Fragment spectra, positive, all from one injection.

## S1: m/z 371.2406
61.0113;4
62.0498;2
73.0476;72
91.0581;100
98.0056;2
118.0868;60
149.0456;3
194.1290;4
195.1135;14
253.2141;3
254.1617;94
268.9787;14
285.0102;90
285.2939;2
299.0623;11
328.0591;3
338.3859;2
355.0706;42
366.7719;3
Likely siloxane background ion. Estimated probability 0.95. It comes off at 1.9 min.

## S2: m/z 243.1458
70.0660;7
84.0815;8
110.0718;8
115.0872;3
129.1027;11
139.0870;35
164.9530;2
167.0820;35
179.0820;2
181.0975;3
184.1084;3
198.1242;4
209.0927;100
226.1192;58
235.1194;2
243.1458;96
Composition C10H19N4O3+; not identified further. Likely class: Carboxylic acids and derivatives. Estimated probability 0.99. It comes off at 0.7 min.
Peak assignments: 243.1458 C10H19N4O3+ (precursor); 226.1192 C10H16N3O3+ loss of NH3; 198.1242 C9H16N3O2+ loss of CH3NO; 167.0820 C8H11N2O2+ loss of C2H8N2O; 139.0870 C7H11N2O+ loss of C3H8N2O2; 129.1027 C6H13N2O+ loss of C4H6N2O2; 110.0718 C5H8N3+ loss of C5H11NO3; 84.0815 C5H10N+ loss of C5H9N3O3; 70.0660 C4H8N+ loss of C6H11N3O3
Possible structures for C10H18N4O3 [M+H]+ (probability): 2-amino-N-(2-oxoazepan-3-yl)butanediamide, NC(=O)CC(N)C(=O)NC1CCCCNC1=O (0.29); 2-[5-(4-aminobutyl)-3,6-dioxopiperazin-2-yl]acetamide, NCCCCC1NC(=O)C(CC(N)=O)NC1=O (in silico) (0.03); not listed (0.68)

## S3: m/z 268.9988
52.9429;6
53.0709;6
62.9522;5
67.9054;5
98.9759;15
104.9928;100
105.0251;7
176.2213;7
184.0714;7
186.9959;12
Reads as salt cluster ion (C6H9O6Na4+). Estimated probability 0.97. It comes off at 0.2 min.

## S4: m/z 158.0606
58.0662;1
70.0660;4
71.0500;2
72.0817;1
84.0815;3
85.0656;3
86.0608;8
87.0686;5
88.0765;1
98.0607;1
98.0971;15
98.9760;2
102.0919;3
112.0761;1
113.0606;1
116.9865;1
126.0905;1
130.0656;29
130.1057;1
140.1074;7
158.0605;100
Tentative composition C10H8NO+. It comes off at 2.6 min.

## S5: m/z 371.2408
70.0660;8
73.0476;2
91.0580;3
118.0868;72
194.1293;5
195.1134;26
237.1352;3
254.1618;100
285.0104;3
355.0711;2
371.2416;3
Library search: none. Formula: undetermined. Fragments with one fitting formula: 118.0868 C5H12NO2+. It comes off at 0.7 min.

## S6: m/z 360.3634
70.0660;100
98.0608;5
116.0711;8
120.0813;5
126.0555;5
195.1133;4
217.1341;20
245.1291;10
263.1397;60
Tentative composition C25H46N+. Estimated probability 0.54. It comes off at 0.9 min.
Peak assignments: 120.0813 C8H10N+; 70.0660 C4H8N+

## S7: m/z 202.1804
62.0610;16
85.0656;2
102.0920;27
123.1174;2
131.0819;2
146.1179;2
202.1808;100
[M+H]+ of C11H23NO2, probably 4-Hydroxy-1-(2-hydroxyethyl)-2,2,6,6-tetramethylpiperidine, CC1(C)CC(O)CC(C)(C)N1CCO. Likely class: Piperidines. Estimated probability 0.78. It comes off at 0.7 min.
Peak assignments: 202.1808 C11H24NO2+ (precursor); 146.1179 C7H16NO2+ loss of C4H8; 123.1174 C9H15+ loss of C2H9NO2; 102.0920 C5H12NO+ loss of C6H12O; 85.0656 C5H9O+ loss of C6H15NO; 62.0610 C2H8NO+ loss of C9H16O
Possible structures for C11H23NO2 [M+H]+ (probability): 4-Hydroxy-1-(2-hydroxyethyl)-2,2,6,6-tetramethylpiperidine, CC1(C)CC(O)CC(C)(C)N1CCO (0.78); 1-(2-hydroxyethyl)-2,2,5,6-tetramethylpiperidin-4-ol, CC1C(O)CC(C)(C)N(CCO)C1C (0.04); 1-(2-hydroxyethyl)-2,2,5,5-tetramethylpiperidin-4-ol, CC1(C)CN(CCO)C(C)(C)CC1O (0.04); not listed (0.14)

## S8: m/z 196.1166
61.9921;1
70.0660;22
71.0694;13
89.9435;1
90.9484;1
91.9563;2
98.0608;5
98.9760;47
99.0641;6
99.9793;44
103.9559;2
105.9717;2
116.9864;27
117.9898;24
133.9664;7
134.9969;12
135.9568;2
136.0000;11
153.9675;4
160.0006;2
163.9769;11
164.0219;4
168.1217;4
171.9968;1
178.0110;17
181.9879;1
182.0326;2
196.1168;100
Tentative composition C10H15N2O2+. The selected precursor is its M+1 isotope peak. It comes off at 2.0 min.

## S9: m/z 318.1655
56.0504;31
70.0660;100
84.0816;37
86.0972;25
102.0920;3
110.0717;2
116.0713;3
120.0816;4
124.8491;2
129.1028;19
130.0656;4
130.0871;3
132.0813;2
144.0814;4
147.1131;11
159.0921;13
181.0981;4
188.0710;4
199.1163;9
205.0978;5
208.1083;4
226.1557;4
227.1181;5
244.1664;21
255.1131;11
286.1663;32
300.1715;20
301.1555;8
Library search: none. Formula: undetermined. Losses from the precursor: C2H2O3 to 244.1664. Fragments with one fitting formula: 159.0921 C10H11N2+, 147.1131 C6H15N2O2+, 129.1028 C6H13N2O+, 86.0972 C5H12N+, 84.0816 C5H10N+. Often a marker: 86.0972 (leucine or isoleucine immonium), 84.0816 (lysine or pipecolate immonium); isomers are possible. It comes off at 0.9 min.

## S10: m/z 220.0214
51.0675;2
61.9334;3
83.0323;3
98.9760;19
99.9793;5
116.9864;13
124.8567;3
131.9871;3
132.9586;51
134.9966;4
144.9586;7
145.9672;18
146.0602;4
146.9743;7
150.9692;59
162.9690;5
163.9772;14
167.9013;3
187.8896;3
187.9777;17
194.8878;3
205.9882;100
Likely inorganic or metal-containing ion. Estimated probability 0.80. It comes off at 2.4 min.

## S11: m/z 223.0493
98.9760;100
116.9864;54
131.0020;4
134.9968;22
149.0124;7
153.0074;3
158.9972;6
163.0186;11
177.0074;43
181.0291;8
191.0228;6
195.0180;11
Reads as calcium adduct ion (CaC6H15O6+). Estimated probability 0.97. It comes off at 1.9 min.

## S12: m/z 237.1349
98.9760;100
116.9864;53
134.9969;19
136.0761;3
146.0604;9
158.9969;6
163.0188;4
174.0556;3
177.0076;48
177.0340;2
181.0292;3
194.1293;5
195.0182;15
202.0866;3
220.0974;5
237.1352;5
Tentative composition C11H17N4O2+. Another ion of the same compound would help confirm this. Much of the strong signal is not assigned to this ion. It comes off at 1.9 min.

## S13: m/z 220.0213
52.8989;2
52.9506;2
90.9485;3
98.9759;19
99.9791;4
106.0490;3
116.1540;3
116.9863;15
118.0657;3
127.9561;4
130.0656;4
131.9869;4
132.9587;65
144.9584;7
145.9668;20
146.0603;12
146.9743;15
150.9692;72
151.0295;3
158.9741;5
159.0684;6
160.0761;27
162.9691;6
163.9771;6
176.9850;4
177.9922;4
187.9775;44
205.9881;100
Likely inorganic or metal-containing ion. Estimated probability 0.80. It comes off at 1.3 min.

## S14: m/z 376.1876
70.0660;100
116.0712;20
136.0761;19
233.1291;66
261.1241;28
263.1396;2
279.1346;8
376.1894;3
Tentatively Pro-Tyr-Pro, O=C(NC(Cc1ccc(O)cc1)C(=O)N1CCCC1C(=O)O)C1CCCN1 or a related isomer (C19H25N3O5, [M+H]+). Estimated probability 0.53. It comes off at 0.8 min.
Peak assignments: 376.1894 C19H26N3O5+ (precursor); 279.1346 C14H19N2O4+ loss of C5H7NO; 261.1241 C14H17N2O3+ loss of C5H9NO2; 233.1291 C13H17N2O2+ loss of C6H9NO3; 136.0761 C8H10NO+; 116.0712 C5H10NO2+; 70.0660 C4H8N+
Possible structures for C19H25N3O5 [M+H]+ (probability): Pro-Tyr-Pro, O=C(NC(Cc1ccc(O)cc1)C(=O)N1CCCC1C(=O)O)C1CCCN1 (0.38); not listed (0.62)

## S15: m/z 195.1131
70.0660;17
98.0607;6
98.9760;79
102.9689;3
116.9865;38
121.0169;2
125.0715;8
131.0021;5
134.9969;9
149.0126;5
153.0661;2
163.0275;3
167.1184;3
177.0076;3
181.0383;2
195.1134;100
Tentative composition C10H15N2O2+. May be an in-source fragment. It comes off at 0.7 min.

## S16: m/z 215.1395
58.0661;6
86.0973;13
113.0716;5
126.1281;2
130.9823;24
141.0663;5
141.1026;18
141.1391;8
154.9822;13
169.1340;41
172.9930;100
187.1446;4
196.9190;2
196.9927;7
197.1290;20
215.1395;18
Likely formula C10H18N2O3 ([M+H]+, ion C10H19N2O3+). Much of the strong signal is not assigned to this ion. It comes off at 2.1 min.

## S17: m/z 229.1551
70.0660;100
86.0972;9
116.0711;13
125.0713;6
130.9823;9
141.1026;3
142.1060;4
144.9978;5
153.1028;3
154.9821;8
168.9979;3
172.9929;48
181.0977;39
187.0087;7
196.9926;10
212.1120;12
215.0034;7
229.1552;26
Likely formula C11H20N2O3 ([M+H]+, ion C11H21N2O3+). Estimated probability 0.78. It comes off at 2.7 min.
Peak assignments: 229.1552 C11H21N2O3+ (precursor); 181.0977 C9H13N2O2+ loss of C2H8O; 125.0713 C6H9N2O+ loss of C5H12O2; 116.0711 C5H10NO2+ loss of C6H11NO; 86.0972 C5H12N+ loss of C6H9NO3; 70.0660 C4H8N+ loss of C7H13NO3

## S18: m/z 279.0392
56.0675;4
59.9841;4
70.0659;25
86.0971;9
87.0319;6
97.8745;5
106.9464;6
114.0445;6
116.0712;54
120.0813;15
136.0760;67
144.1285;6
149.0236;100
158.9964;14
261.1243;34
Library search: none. Formula: undetermined. Fragments with one fitting formula: 116.0712 C5H10NO2+. It comes off at 1.8 min.

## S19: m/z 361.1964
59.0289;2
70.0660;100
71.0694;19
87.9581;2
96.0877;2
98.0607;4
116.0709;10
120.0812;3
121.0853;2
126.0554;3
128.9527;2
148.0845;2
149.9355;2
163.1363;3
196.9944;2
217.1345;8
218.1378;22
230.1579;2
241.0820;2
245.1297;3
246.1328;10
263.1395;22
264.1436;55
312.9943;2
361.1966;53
Tentative composition C19H26N3O4+. The selected precursor is its M+1 isotope peak. Estimated probability 0.55. It comes off at 0.9 min.

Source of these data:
Organism or sample type: Bacillus amyloliquefaciens
Instrument: Q Exactive
Preparation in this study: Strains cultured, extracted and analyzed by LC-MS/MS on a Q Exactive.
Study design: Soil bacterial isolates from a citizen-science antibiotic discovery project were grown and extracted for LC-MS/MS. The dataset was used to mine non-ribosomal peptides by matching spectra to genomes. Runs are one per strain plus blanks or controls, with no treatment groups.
Strain: GZYCT-4
Project: Tiny Earth JGI strains Batch 1
Repository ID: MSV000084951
